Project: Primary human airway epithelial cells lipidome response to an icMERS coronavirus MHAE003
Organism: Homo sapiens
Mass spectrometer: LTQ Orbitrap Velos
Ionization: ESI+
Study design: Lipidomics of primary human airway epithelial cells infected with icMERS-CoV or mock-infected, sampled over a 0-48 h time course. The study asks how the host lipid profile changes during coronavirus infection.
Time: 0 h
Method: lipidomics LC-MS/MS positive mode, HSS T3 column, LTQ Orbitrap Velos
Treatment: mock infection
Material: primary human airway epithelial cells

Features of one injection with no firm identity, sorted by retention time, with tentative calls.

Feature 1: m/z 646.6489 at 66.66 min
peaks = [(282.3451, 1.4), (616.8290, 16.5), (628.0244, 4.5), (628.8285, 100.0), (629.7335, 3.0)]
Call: Reads as inorganic or metal-containing ion. This scan alone may not settle the call.

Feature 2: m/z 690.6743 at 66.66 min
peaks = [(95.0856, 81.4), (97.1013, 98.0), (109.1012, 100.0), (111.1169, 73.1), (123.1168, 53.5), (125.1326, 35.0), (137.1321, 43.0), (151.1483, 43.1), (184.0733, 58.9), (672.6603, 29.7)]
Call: Candidate ion formulas, none certain: C45H88NO3+ (score 0.88, explains 77%). Top candidate: [M+H]+ of C45H87NO3. If C45H88NO3+: peaks explained: 151.1483 C11H19+, 137.1321 C10H17+, 125.1326 C9H17+, 123.1168 C9H15+, 111.1169 C8H15+, 109.1012 C8H13+, 97.1013 C7H13+, 95.0856 C7H11+. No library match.

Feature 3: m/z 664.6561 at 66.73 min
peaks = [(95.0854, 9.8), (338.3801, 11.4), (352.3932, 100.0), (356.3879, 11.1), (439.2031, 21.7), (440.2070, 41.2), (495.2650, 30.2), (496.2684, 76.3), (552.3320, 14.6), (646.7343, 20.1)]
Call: Tentatively the lipid Cer 43:1;O2 (C43H85NO3, [M+H]+).

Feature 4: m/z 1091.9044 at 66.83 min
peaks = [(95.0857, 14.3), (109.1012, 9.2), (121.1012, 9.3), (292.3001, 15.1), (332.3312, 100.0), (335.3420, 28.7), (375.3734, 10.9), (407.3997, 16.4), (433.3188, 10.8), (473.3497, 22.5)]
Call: Small ions: 121.1012 C9H13+, 109.1012 C8H13+, 95.0857 C7H11+. No confident formula. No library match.

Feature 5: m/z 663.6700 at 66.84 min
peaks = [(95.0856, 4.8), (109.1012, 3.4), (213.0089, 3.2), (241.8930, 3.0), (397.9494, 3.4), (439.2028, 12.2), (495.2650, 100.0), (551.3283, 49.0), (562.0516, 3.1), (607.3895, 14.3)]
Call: Reads as inorganic or metal-containing ion. This scan alone may not settle the call.

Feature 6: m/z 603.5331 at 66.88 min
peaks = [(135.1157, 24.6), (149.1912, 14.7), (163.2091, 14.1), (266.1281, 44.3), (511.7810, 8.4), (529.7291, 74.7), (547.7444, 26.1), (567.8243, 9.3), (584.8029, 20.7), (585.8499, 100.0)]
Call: Ion formula probably C39H71O4+.

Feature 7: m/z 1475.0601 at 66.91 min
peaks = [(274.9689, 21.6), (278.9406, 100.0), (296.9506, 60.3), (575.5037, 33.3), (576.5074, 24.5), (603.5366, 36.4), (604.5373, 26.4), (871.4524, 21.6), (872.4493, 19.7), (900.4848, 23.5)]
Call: No confident formula. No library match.

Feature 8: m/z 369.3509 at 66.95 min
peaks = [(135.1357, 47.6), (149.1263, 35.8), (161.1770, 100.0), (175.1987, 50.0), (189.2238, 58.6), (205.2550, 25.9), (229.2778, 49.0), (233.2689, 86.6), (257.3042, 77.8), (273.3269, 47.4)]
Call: The ion is C27H45+. This scan alone may not settle the call. Some main peaks are unassigned, so the spectrum may be mixed.

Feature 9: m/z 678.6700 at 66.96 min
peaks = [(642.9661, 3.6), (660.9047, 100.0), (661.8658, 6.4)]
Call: The ion is C44H88NO3+. This scan alone may not settle the call. Some main peaks are unassigned, so the spectrum may be mixed.

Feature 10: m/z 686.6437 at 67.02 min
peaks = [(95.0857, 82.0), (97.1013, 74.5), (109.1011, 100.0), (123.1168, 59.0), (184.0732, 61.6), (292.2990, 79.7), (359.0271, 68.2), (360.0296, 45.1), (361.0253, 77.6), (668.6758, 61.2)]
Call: Small ions: 123.1168 C9H15+, 109.1011 C8H13+, 97.1013 C7H13+, 95.0857 C7H11+. No confident formula. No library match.

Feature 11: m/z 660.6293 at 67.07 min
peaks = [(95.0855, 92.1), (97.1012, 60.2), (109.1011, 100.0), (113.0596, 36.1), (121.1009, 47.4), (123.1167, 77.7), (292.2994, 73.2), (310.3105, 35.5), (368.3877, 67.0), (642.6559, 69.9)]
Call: Candidate ion formulas, none certain: C43H82NO3+ (score 0.72, explains 93%). If C43H82NO3+: fragment formulas: 368.3877 C24H50NO+, 310.3105 C20H40NO+, 292.2994 C20H38N+, 123.1167 C9H15+, 121.1009 C9H13+, 113.0596 C6H9O2+, 109.1011 C8H13+, 97.1012 C7H13+, 95.0855 C7H11+. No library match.

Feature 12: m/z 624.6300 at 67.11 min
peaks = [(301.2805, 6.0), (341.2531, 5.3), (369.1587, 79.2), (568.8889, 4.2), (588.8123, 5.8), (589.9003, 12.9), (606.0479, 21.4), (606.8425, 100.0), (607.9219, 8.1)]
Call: The ion is C40H82NO3+. This scan alone may not settle the call.

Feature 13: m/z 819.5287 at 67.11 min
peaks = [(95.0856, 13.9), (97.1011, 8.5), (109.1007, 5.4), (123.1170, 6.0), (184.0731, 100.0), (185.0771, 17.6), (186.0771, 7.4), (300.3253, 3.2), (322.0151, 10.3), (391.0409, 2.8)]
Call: Small ions: 123.1170 C9H15+, 109.1007 C8H13+, 97.1011 C7H13+, 95.0856 C7H11+. No confident formula. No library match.

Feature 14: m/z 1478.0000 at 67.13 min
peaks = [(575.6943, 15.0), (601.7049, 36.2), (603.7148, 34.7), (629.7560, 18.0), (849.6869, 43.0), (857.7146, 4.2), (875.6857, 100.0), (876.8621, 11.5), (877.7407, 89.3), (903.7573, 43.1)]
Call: Ion formula probably C81H148NaO17P2+. This scan alone may not settle the call. Some main peaks are unassigned, so the spectrum may be mixed.

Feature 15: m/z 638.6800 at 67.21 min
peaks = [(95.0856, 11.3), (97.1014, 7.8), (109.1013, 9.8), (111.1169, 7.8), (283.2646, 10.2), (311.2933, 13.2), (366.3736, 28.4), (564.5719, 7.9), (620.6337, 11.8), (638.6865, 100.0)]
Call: Small ions: 111.1169 C8H15+, 109.1013 C8H13+, 97.1014 C7H13+, 95.0856 C7H11+. No confident formula. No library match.
